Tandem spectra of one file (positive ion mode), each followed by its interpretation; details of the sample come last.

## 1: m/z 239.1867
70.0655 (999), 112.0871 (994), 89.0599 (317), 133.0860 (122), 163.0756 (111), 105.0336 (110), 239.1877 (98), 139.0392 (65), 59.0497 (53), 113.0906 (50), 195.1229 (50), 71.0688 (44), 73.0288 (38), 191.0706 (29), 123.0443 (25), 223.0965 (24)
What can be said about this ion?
Small ions: 70.0655 C4H8N+. Formula: undetermined. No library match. tR 91 s.

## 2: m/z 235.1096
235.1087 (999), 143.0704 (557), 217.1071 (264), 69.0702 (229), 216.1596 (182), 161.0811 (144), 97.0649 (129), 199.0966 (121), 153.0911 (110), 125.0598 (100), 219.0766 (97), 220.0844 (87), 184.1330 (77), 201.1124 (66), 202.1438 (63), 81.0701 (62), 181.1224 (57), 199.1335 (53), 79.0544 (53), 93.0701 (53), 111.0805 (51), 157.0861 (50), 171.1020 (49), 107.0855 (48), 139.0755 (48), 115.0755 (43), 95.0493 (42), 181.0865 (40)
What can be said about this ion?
Small ions: 107.0855 C8H11+, 93.0701 C7H9+, 81.0701 C6H9+, 79.0544 C6H7+, 69.0702 C5H9+. Formula: undetermined. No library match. tR 102 s.

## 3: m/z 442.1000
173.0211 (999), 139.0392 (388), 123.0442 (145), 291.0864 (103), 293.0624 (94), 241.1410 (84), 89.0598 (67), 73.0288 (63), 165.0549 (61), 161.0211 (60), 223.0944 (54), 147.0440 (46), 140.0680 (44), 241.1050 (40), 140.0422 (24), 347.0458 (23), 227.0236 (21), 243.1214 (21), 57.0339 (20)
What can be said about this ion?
Small ions: 89.0598 C4H9O2+, 73.0288 C3H5O2+. Formula: undetermined. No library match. tR 93 s.

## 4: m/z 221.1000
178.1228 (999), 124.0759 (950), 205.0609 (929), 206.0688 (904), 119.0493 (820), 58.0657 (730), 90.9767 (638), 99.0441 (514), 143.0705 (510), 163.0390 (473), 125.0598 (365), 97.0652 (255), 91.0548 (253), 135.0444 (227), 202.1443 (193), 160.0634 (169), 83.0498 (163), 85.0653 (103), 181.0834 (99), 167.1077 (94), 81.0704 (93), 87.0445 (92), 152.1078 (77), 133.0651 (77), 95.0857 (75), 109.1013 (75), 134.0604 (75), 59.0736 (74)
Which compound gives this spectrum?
Ion formula probably C12H14NO3+. The selected precursor is its M+1 isotope peak. (p = 0.50). tR 81 s.

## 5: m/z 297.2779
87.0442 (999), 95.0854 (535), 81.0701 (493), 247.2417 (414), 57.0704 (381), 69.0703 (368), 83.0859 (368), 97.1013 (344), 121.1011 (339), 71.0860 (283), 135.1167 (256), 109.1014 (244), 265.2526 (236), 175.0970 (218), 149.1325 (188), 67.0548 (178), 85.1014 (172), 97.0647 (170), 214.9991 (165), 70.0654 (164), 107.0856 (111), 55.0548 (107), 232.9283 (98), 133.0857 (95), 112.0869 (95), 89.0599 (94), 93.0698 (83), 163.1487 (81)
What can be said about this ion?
Precursor loses CH4O to 265.2526. Small ions: 109.1014 C8H13+, 97.1013 C7H13+, 95.0854 C7H11+, 93.0698 C7H9+, 89.0599 C4H9O2+, 87.0442 C4H7O2+, 85.1014 C6H13+, 83.0859 C6H11+, 81.0701 C6H9+, 71.0860 C5H11+, 70.0654 C4H8N+, 69.0703 C5H9+, 67.0548 C5H7+, 57.0704 C4H9+, 55.0548 C4H7+. Formula: undetermined. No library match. tR 46 s.

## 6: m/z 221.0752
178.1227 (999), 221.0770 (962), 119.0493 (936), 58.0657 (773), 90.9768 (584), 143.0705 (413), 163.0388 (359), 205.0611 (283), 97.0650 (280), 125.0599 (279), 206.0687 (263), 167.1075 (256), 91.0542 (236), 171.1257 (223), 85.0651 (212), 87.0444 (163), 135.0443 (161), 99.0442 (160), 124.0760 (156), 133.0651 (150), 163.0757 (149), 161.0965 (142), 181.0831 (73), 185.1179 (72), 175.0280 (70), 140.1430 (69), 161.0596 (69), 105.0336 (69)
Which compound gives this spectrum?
Small ions: 91.0542 C7H7+, 87.0444 C4H7O2+. Formula: undetermined. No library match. tR 84 s.

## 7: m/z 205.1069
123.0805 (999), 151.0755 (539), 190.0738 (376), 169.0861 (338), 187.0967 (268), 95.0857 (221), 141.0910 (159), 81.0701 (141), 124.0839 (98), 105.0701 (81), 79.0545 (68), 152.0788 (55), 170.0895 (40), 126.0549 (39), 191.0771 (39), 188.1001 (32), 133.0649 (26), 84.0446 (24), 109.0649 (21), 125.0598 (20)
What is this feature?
Precursor loses H2O to 187.0967, 2 H2O to 169.0861, 3 H2O to 151.0755, CH2O2 + H2O to 141.0910. Small ions: 95.0857 C7H11+, 81.0701 C6H9+. Formula: undetermined. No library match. tR 92 s.

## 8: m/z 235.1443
178.0865 (999, C10H12NO2+ (loss of C3H7N)), 114.0551 (962, C5H8NO2+), 154.0860 (208, C8H12NO2+ (loss of C5H7N)), 122.0965 (148, C8H12N+), 155.1071 (122, C9H15O2+ (loss of C4H4N2)), 179.0896 (102), 153.0912 (68, C9H13O2+ (loss of C4H6N2)), 134.0967 (68, C9H12N+), 115.0586 (64), 132.0811 (59, C9H10N+), 177.0548 (59), 179.1069 (54, C11H15O2+ (loss of C2H4N2)), 235.1452 (54, C13H19N2O2+ precursor), 160.0764 (51, C10H10NO+ (loss of C3H9NO)), 96.0446 (47, C5H6NO+), 199.0963 (46), 57.0706 (43, C4H9+), 95.0493 (41, C6H7O+), 84.9600 (39), 108.0810 (23), 95.0858 (23), 126.0914 (22), 81.0703 (21)
What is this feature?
Ion formula probably C13H19N2O2+. (p = 0.84). tR 78 s.

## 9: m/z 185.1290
185.1285 (999, C9H17N2O2+ precursor), 166.0500 (818), 140.0706 (530, C7H10NO2+ (loss of C2H7N)), 167.1182 (519, C9H15N2O+ (loss of H2O)), 139.0866 (425, C7H11N2O+ (loss of C2H6O)), 95.0605 (411, C5H7N2+ (loss of C4H10O2)), 126.0550 (392, C6H8NO2+ (loss of C3H9N)), 84.9599 (245), 114.0663 (231), 148.0392 (205), 149.1073 (156, C9H13N2+ (loss of 2 H2O)), 112.0758 (118, C6H10NO+ (loss of C3H7NO)), 84.0447 (117, C4H6NO+), 109.0762 (117, C6H9N2+ (loss of C3H8O2)), 98.0601 (110, C5H8NO+ (loss of C4H9NO)), 70.0655 (110, C4H8N+), 167.0541 (101), 125.0597 (87, C7H9O2+ (loss of C2H8N2)), 167.0814 (84), 168.0661 (83), 117.9801 (81), 116.0705 (80, C5H10NO2+ (loss of C4H7N)), 142.0499 (79), 113.9640 (71), 97.0649 (70), 138.0552 (69), 121.0759 (69, C7H9N2+ (loss of C2H8O2)), 107.0857 (67, C8H11+ (loss of CH6N2O2))
Annotation?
Composition C9H17N2O2+; not identified further. (p = 0.99). tR 25 s.

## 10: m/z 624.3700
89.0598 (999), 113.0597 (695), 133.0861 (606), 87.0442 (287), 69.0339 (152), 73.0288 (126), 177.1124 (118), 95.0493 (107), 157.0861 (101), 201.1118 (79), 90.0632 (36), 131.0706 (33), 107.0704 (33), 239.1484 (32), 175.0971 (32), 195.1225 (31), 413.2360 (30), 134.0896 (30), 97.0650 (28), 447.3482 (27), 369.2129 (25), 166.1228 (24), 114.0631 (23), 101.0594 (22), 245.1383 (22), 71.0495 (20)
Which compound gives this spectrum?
Small ions: 89.0598 C4H9O2+, 87.0442 C4H7O2+, 73.0288 C3H5O2+. Formula: undetermined. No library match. tR 118 s.

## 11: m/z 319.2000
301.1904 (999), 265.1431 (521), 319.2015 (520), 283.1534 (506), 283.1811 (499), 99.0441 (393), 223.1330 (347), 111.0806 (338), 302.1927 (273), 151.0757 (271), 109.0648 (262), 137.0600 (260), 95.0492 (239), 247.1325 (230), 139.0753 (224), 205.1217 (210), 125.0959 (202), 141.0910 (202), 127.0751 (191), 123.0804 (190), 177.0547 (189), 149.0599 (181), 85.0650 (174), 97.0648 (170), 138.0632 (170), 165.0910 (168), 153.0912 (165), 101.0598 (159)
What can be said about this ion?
Precursor loses H2O to 301.1904. Formula: undetermined. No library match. tR 118 s.

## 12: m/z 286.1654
286.1648 (999, C14H24NO5+ precursor), 268.1534 (529, C14H22NO4+ (loss of H2O)), 183.1135 (508), 107.0855 (211, C8H11+), 89.0599 (208, C4H9O2+), 197.1291 (204), 241.0359 (192), 199.0274 (172), 269.1562 (168), 81.0702 (168, C6H9+), 109.0650 (148, C7H9O+), 157.0836 (147), 109.1010 (141, C8H13+), 167.0704 (139, C9H11O3+), 217.0394 (125), 267.1709 (117), 179.1189 (107), 70.0658 (107, C4H8N+), 72.0814 (98, C4H10N+), 95.0855 (97, C7H11+), 125.0590 (93, C7H9O2+), 73.0289 (93, C3H5O2+), 124.0955 (92), 163.9136 (90), 240.1525 (89), 209.7948 (89), 71.0859 (88, C5H11+), 249.1602 (88)
Best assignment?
Ion formula probably C14H24NO5+. This scan alone may not settle the call. (p = 0.71). tR 47 s.

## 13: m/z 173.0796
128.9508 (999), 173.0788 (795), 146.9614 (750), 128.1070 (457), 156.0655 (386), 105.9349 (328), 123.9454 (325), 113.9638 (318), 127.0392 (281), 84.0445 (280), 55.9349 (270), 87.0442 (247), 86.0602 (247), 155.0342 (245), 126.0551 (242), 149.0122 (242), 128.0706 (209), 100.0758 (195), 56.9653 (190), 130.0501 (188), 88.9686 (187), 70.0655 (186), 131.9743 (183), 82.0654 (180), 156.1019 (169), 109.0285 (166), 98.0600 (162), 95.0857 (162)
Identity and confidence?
Small ions: 130.0501 C5H8NO3+, 95.0857 C7H11+, 87.0442 C4H7O2+, 82.0654 C5H8N+, 70.0655 C4H8N+. Formula: undetermined. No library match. tR 22 s.

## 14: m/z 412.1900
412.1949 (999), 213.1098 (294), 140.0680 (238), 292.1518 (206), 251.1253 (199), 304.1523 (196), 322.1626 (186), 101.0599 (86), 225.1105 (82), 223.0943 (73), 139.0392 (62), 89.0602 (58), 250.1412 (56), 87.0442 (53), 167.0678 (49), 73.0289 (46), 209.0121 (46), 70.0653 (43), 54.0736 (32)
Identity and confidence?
Small ions: 89.0602 C4H9O2+, 87.0442 C4H7O2+, 73.0289 C3H5O2+, 70.0653 C4H8N+. Formula: undetermined. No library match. tR 89 s.

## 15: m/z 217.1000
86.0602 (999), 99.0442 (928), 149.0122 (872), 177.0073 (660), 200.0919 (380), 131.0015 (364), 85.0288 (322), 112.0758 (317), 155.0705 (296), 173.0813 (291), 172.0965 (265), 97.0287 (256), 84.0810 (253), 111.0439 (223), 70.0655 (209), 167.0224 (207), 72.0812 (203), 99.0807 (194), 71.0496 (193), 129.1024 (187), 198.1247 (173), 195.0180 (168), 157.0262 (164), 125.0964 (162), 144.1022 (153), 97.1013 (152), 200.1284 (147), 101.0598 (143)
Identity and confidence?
Small ions: 97.1013 C7H13+, 86.0602 C4H8NO+, 85.0288 C4H5O2+, 84.0810 C5H10N+, 72.0812 C4H10N+, 70.0655 C4H8N+. Formula: undetermined. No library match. tR 28 s.

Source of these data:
Species: Homo sapiens
Instrument: Q Exactive
Sample metadata: material: feces; extract: ethanol-water (9:1); method: C18 reverse phase, positive ESI, Q Exactive
MassIVE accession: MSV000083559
